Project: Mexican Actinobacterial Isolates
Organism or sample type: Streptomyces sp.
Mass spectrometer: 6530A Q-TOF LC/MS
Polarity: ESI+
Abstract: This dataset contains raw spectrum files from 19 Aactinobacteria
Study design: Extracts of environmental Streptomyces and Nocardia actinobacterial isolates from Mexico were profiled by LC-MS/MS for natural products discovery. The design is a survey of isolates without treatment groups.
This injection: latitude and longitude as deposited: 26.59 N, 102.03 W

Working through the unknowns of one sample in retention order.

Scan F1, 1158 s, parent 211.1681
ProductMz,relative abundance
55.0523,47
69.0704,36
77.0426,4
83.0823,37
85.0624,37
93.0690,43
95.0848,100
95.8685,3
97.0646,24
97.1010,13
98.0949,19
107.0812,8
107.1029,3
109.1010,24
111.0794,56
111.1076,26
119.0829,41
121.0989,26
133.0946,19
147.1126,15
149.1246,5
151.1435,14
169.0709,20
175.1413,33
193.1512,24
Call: Composition C13H23O2+; not identified further. This scan alone may not settle the call.
Peaks:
55.0523 = C4H7+ loss of C9H16O2
69.0704 = C5H9+ loss of C8H14O2
93.0690 = C7H9+ loss of C6H14O2
95.0848 = C7H11+ loss of C6H12O2
97.0646 = C6H9O+ loss of C7H14O
97.1010 = C7H13+ loss of C6H10O2
109.1010 = C8H13+ loss of C5H10O2
111.0794 = C7H11O+ loss of C6H12O

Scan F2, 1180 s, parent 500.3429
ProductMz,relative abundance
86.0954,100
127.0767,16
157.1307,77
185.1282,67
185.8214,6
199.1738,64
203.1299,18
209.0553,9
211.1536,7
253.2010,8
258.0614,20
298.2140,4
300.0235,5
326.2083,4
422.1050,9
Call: Ion C24H46N5O6+, likely [M+H]+ of C24H45N5O6; structure open. This scan alone may not settle the call.
Peaks:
86.0954 = C5H12N+
127.0767 = C7H11O2+
185.1282 = C9H17N2O2+
209.0553 = C9H9N2O4+
211.1536 = C10H19N4O+
253.2010 = C13H25N4O+

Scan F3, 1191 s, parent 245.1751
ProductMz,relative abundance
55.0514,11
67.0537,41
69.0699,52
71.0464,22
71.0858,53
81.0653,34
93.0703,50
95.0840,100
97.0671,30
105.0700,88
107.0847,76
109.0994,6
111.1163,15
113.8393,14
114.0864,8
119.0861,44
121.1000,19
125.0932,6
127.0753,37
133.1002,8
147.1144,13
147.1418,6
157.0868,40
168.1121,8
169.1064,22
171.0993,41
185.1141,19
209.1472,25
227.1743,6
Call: Ion C13H25O4+, likely [M+H]+ of C13H24O4; structure open.
Peaks:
67.0537 = C5H7+ loss of C8H18O4
69.0699 = C5H9+ loss of C8H16O4
71.0858 = C5H11+ loss of C8H14O4
93.0703 = C7H9+ loss of C6H16O4
95.0840 = C7H11+ loss of C6H14O4
105.0700 = C8H9+ loss of C5H16O4
107.0847 = C8H11+ loss of C5H14O4
109.0994 = C8H13+ loss of C5H12O4
111.1163 = C8H15+ loss of C5H10O4
119.0861 = C9H11+ loss of C4H14O4
121.1000 = C9H13+ loss of C4H12O4
127.0753 = C7H11O2+ loss of C6H14O2
133.1002 = C10H13+ loss of C3H12O4
157.0868 = C8H13O3+ loss of C5H12O
171.0993 = C9H15O3+ loss of C4H10O
